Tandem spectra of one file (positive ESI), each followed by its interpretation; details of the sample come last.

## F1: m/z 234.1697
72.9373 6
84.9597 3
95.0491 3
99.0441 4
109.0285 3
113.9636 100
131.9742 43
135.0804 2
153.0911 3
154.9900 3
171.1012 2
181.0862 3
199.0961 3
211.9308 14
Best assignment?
Composition C11H24NO4+; not identified further. A better scan would help confirm this. Much of the strong signal is not assigned to this ion. Eluted at 0.5 min.

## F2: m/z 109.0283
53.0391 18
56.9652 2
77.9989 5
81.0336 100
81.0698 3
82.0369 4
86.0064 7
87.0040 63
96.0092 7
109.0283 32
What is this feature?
Composition C6H5O2+; not identified further. Confidence 0.96. Eluted at 0.5 min.
Assigned peaks: m/z 109.0283 precursor | m/z 81.0336 C5H5O+ | m/z 53.0391 C4H5+
Candidates, with the chance of each: 0.30 5-Hydroxymethyl-2-furancarboxaldehyde, O=Cc1ccc(CO)o1 as [M+H-H2O]+ | 0.10 1,4-benzoquinone, O=C1C=CC(=O)C=C1 as [M+H]+ | 0.06 1,2-Benzoquinone, O=C1C=CC=CC1=O as [M+H]+ | 0.54 not listed

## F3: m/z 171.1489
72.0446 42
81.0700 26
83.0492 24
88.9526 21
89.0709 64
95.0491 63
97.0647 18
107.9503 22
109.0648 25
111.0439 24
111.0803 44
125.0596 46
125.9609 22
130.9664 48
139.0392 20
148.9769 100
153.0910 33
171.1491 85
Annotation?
Tentative composition C9H19N2O+. A better scan would help confirm this. Much of the strong signal is not assigned to this ion. Eluted at 0.5 min.

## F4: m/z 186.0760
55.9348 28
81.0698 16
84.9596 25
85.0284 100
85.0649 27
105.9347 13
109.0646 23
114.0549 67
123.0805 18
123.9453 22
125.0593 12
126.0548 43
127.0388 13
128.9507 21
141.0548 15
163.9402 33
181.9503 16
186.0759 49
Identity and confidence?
Tentative composition C8H12NO4+. Confidence 0.65. Eluted at 0.5 min.
Assigned peaks: m/z 186.0759 precursor | m/z 141.0548 C7H9O3+ | m/z 127.0388 C6H7O3+ | m/z 126.0548 C6H8NO2+ | m/z 125.0593 C7H9O2+ | m/z 114.0549 C5H8NO2+ | m/z 109.0646 C7H9O+ | m/z 85.0649 C5H9O+ | m/z 85.0284 C4H5O2+ | m/z 81.0698 C6H9+

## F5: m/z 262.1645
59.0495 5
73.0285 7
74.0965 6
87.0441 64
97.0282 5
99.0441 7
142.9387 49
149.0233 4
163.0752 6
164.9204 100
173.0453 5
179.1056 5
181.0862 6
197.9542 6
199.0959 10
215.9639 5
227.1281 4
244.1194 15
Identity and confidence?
Tentative composition C12H24NO5+. Eluted at 0.5 min.

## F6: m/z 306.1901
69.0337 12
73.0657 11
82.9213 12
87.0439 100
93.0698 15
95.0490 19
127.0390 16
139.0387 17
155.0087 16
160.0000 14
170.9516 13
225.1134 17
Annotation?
Tentative composition C14H28NO6+. A better scan would help confirm this. Confidence 0.83. Eluted at 0.6 min.
Assigned peaks: m/z 225.1134 C12H17O4+ | m/z 139.0387 C7H7O3+ | m/z 127.0390 C6H7O3+ | m/z 95.0490 C6H7O+ | m/z 93.0698 C7H9+ | m/z 87.0439 C4H7O2+ | m/z 73.0657 C4H9O+ | m/z 69.0337 C4H5O+

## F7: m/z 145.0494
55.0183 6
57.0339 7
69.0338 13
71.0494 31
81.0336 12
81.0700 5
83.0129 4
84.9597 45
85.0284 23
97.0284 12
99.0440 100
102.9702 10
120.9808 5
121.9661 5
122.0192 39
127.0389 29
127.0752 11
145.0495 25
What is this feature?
Tentative composition C6H9O4+. Confidence 0.88. Eluted at 0.6 min.
Assigned peaks: m/z 145.0495 precursor | m/z 127.0389 C6H7O3+ | m/z 99.0440 C5H7O2+ | m/z 97.0284 C5H5O2+ | m/z 85.0284 C4H5O2+ | m/z 81.0336 C5H5O+ | m/z 71.0494 C4H7O+ | m/z 69.0338 C4H5O+ | m/z 57.0339 C3H5O+ | m/z 55.0183 C3H3O+

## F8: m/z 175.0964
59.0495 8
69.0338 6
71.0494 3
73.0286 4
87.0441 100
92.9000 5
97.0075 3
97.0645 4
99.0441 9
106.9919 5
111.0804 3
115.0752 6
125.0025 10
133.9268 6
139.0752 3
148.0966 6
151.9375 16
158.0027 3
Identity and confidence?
Ion C8H15O4+, likely [M+H]+ of C8H14O4; structure open. Confidence 0.73. Eluted at 0.6 min.
Assigned peaks: m/z 115.0752 C6H11O2+ | m/z 99.0441 C5H7O2+ | m/z 87.0441 C4H7O2+ | m/z 69.0338 C4H5O+ | m/z 59.0495 C3H7O+
Candidates for C8H14O4 [M+H]+, with the chance of each: 0.35 Fructone, CCOC(=O)CC1(C)OCCO1 | 0.13 propyl 1,4-dioxane-2-carboxylate, CCCOC(=O)C1COCCO1 | 0.04 propan-2-yl 1,4-dioxane-2-carboxylate, CC(C)OC(=O)C1COCCO1 | 0.48 not listed

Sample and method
Source given for the study: environmental samples
Instrument: Q Exactive
Preparation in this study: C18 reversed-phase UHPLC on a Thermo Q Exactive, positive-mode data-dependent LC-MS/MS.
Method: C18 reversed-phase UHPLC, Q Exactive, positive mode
Title: EMP 500 Metabolomics
